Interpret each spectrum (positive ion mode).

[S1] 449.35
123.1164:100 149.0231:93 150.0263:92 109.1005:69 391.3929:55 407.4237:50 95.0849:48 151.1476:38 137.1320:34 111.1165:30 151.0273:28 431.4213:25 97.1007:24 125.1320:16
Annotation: Low-mass fragments fit 151.1476 C11H19+, 137.1320 C10H17+, 125.1320 C9H17+, 123.1164 C9H15+, 111.1165 C8H15+, 109.1005 C8H13+, 97.1007 C7H13+, 95.0849 C7H11+. No confident formula. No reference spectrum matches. Retention 2766 s.

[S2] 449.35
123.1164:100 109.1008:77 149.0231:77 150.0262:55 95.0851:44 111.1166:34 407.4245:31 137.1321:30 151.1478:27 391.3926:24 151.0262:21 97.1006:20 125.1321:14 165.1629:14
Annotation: Low-mass fragments fit 165.1629 C12H21+, 151.1478 C11H19+, 137.1321 C10H17+, 125.1321 C9H17+, 123.1164 C9H15+, 111.1166 C8H15+, 109.1008 C8H13+, 97.1006 C7H13+, 95.0851 C7H11+. No confident formula. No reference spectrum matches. Retention 2704 s.

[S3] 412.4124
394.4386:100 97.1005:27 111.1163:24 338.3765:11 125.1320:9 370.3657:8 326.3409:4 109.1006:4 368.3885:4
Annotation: Low-mass fragments fit 125.1320 C9H17+, 111.1163 C8H15+, 97.1005 C7H13+. No confident formula. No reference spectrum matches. Retention 2729 s.

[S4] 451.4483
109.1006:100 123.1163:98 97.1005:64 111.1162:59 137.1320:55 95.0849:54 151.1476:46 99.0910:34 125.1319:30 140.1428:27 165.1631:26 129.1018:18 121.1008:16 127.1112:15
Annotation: Low-mass fragments fit 165.1631 C12H21+, 151.1476 C11H19+, 140.1428 C9H18N+, 137.1320 C10H17+, 129.1018 C6H13N2O+, 127.1112 C8H15O+, 125.1319 C9H17+, 123.1163 C9H15+, 121.1008 C9H13+, 111.1162 C8H15+, 109.1006 C8H13+, 99.0910 C5H11N2+, 97.1005 C7H13+, 95.0849 C7H11+. No confident formula. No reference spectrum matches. Retention 2892 s.

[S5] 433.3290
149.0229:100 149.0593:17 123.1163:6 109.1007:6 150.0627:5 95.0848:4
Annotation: Low-mass fragments fit 123.1163 C9H15+, 109.1007 C8H13+. No confident formula. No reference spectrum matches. Retention 2705 s.

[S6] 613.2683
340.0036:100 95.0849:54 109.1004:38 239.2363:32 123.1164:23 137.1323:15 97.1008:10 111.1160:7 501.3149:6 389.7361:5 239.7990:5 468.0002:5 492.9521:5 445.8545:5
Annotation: Low-mass fragments fit 137.1323 C10H17+, 123.1164 C9H15+, 111.1160 C8H15+, 109.1004 C8H13+, 97.1008 C7H13+, 95.0849 C7H11+. No confident formula. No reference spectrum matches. Retention 2765 s.

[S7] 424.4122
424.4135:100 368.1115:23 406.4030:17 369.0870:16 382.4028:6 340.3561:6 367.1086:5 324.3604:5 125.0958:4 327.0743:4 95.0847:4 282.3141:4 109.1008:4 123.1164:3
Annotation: Low-mass fragments fit 125.0958 C8H13O+, 123.1164 C9H15+, 109.1008 C8H13+, 95.0847 C7H11+. No confident formula. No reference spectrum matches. Retention 2854 s.

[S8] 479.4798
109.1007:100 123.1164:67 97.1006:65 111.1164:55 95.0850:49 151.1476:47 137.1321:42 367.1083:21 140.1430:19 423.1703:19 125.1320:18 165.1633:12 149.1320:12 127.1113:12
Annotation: Low-mass fragments fit 165.1633 C12H21+, 151.1476 C11H19+, 149.1320 C11H17+, 140.1430 C9H18N+, 137.1321 C10H17+, 127.1113 C8H15O+, 125.1320 C9H17+, 123.1164 C9H15+, 111.1164 C8H15+, 109.1007 C8H13+, 97.1006 C7H13+, 95.0850 C7H11+. No confident formula. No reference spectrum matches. Retention 2887 s.

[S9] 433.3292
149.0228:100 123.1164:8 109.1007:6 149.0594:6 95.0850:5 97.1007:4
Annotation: Low-mass fragments fit 123.1164 C9H15+, 109.1007 C8H13+, 95.0850 C7H11+. No confident formula. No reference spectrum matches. Retention 2772 s.

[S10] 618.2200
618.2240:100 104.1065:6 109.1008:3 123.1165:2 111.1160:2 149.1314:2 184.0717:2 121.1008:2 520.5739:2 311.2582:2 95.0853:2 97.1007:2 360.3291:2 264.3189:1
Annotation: Low-mass fragments fit 149.1314 C11H17+, 123.1165 C9H15+, 121.1008 C9H13+, 111.1160 C8H15+, 109.1008 C8H13+, 104.1065 C5H14NO+, 97.1007 C7H13+, 95.0853 C7H11+. Possible markers: 104.1065 (choline). No confident formula. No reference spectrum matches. Retention 2775 s.

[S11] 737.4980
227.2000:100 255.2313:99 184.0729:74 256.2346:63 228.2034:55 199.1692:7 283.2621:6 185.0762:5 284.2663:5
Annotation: No confident formula. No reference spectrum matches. Retention 2867 s.

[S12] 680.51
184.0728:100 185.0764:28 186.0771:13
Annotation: Tentative composition C36H73NO8P+. The selected precursor is its M+2 isotope peak. Estimated probability 0.72. Retention 2687 s.

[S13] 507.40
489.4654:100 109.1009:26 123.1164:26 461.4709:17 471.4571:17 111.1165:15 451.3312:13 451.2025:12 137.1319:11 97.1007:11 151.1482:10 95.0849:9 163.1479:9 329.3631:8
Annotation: Low-mass fragments fit 163.1479 C12H19+, 151.1482 C11H19+, 137.1319 C10H17+, 123.1164 C9H15+, 111.1165 C8H15+, 109.1009 C8H13+, 97.1007 C7H13+, 95.0849 C7H11+. No confident formula. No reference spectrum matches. Retention 2813 s.

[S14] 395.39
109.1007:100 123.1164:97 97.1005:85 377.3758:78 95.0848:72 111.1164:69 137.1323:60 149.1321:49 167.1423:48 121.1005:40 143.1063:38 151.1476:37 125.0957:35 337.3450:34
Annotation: Low-mass fragments fit 167.1423 C11H19O+, 151.1476 C11H19+, 149.1321 C11H17+, 143.1063 C8H15O2+, 137.1323 C10H17+, 125.0957 C8H13O+, 123.1164 C9H15+, 121.1005 C9H13+, 111.1164 C8H15+, 109.1007 C8H13+, 97.1005 C7H13+, 95.0848 C7H11+. No confident formula. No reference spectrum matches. Retention 2888 s.

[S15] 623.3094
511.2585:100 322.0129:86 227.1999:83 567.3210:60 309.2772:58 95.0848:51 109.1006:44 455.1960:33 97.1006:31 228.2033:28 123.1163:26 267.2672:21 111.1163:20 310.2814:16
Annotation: Low-mass fragments fit 123.1163 C9H15+, 111.1163 C8H15+, 109.1006 C8H13+, 97.1006 C7H13+, 95.0848 C7H11+. No confident formula. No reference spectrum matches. Retention 2704 s.

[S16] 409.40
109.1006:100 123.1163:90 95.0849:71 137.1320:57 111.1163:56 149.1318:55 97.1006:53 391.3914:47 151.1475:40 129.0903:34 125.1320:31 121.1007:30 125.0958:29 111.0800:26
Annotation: Low-mass fragments fit 151.1475 C11H19+, 149.1318 C11H17+, 137.1320 C10H17+, 129.0903 C7H13O2+, 125.1320 C9H17+, 125.0958 C8H13O+, 123.1163 C9H15+, 121.1007 C9H13+, 111.1163 C8H15+, 111.0800 C7H11O+, 109.1006 C8H13+, 97.1006 C7H13+, 95.0849 C7H11+. No confident formula. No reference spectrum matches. Retention 2790 s.

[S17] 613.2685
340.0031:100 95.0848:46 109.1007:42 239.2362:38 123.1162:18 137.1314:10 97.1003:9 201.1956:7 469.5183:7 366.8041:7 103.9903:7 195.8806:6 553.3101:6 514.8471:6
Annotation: Low-mass fragments fit 137.1314 C10H17+, 123.1162 C9H15+, 109.1007 C8H13+, 97.1003 C7H13+, 95.0848 C7H11+. No confident formula. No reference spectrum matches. Retention 2830 s.

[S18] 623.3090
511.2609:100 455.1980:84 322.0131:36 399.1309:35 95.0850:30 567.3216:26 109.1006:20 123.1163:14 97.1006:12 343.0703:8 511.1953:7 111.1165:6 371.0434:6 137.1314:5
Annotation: Low-mass fragments fit 137.1314 C10H17+, 123.1163 C9H15+, 111.1165 C8H15+, 109.1006 C8H13+, 97.1006 C7H13+, 95.0850 C7H11+. No confident formula. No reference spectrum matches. Retention 2766 s.

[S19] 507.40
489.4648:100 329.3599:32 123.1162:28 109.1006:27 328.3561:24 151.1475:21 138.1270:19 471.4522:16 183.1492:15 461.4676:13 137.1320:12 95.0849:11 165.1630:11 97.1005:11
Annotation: Low-mass fragments fit 165.1630 C12H21+, 151.1475 C11H19+, 138.1270 C9H16N+, 137.1320 C10H17+, 123.1162 C9H15+, 109.1006 C8H13+, 97.1005 C7H13+, 95.0849 C7H11+. No confident formula. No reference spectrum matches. Retention 2676 s.

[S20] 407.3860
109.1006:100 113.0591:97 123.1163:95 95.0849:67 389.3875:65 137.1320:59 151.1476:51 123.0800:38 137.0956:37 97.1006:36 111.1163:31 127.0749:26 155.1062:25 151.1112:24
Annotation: Low-mass fragments fit 155.1062 C9H15O2+, 151.1476 C11H19+, 151.1112 C10H15O+, 137.1320 C10H17+, 137.0956 C9H13O+, 127.0749 C7H11O2+, 123.1163 C9H15+, 123.0800 C8H11O+, 113.0591 C6H9O2+, 111.1163 C8H15+, 109.1006 C8H13+, 97.1006 C7H13+, 95.0849 C7H11+. No confident formula. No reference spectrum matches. Retention 2719 s.

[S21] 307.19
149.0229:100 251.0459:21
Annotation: No confident formula. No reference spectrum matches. Retention 2677 s.

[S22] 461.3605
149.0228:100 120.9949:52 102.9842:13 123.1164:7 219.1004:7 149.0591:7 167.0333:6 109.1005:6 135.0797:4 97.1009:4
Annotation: Low-mass fragments fit 123.1164 C9H15+, 109.1005 C8H13+. No confident formula. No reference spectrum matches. Retention 2773 s.

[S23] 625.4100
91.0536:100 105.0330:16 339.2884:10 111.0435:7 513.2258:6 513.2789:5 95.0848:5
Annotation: Low-mass fragments fit 111.0435 C6H7O2+, 91.0536 C7H7+. Possible markers: 91.0536 (benzyl or tropylium). No confident formula. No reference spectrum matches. Retention 2639 s.

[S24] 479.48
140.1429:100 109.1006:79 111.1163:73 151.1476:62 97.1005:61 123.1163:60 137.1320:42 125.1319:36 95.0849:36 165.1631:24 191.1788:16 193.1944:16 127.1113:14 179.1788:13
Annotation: Low-mass fragments fit 165.1631 C12H21+, 151.1476 C11H19+, 140.1429 C9H18N+, 137.1320 C10H17+, 127.1113 C8H15O+, 125.1319 C9H17+, 123.1163 C9H15+, 111.1163 C8H15+, 109.1006 C8H13+, 97.1005 C7H13+, 95.0849 C7H11+. No confident formula. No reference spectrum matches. Retention 2823 s.

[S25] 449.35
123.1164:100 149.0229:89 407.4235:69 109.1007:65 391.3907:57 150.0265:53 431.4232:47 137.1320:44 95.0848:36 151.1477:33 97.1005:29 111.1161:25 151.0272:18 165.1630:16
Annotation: Low-mass fragments fit 165.1630 C12H21+, 151.1477 C11H19+, 137.1320 C10H17+, 123.1164 C9H15+, 111.1161 C8H15+, 109.1007 C8H13+, 97.1005 C7H13+, 95.0848 C7H11+. No confident formula. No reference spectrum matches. Retention 2832 s.

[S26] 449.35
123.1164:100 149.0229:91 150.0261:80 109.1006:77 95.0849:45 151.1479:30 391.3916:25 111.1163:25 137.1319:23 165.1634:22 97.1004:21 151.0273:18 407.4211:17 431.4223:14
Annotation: Low-mass fragments fit 165.1634 C12H21+, 151.1479 C11H19+, 137.1319 C10H17+, 123.1164 C9H15+, 111.1163 C8H15+, 109.1006 C8H13+, 97.1004 C7H13+, 95.0849 C7H11+. No confident formula. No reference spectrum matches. Retention 2642 s.

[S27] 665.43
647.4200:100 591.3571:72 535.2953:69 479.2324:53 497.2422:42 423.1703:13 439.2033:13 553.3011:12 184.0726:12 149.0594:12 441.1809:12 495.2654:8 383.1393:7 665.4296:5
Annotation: No confident formula. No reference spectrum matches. Retention 2861 s.

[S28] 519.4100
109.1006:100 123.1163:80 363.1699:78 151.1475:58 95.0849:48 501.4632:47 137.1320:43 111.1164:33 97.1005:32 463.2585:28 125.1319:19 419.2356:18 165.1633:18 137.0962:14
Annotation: Low-mass fragments fit 165.1633 C12H21+, 151.1475 C11H19+, 137.1320 C10H17+, 137.0962 C9H13O+, 125.1319 C9H17+, 123.1163 C9H15+, 111.1164 C8H15+, 109.1006 C8H13+, 97.1005 C7H13+, 95.0849 C7H11+. No confident formula. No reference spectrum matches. Retention 2800 s.

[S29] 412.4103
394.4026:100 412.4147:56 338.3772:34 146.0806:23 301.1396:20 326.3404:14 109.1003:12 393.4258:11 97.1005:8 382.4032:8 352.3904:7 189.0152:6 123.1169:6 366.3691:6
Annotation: Low-mass fragments fit 146.0806 C6H12NO3+, 123.1169 C9H15+, 109.1003 C8H13+, 97.1005 C7H13+. No confident formula. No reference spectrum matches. Retention 2860 s.

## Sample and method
Sample origin: Homo sapiens
Mass spectrometer: LTQ Orbitrap Velos
Study design: Primary human microvascular endothelial cells were infected with icMERS-CoV or mock-treated, and lipids were profiled over a 0 to 48 h time course. The design compares infected cells with time-matched mock controls to capture the host lipidome response.
Sample metadata: time: 12 h; extract: MPLEx chloroform phase (lipids); treatment: mock infection; method: lipidomics, positive mode, HSS T3 column, LTQ Orbitrap Velos; material: primary human microvascular endothelial cells
Data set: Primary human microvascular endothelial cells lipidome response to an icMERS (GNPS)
Keywords: omics, lipidomics, MERS-CoV
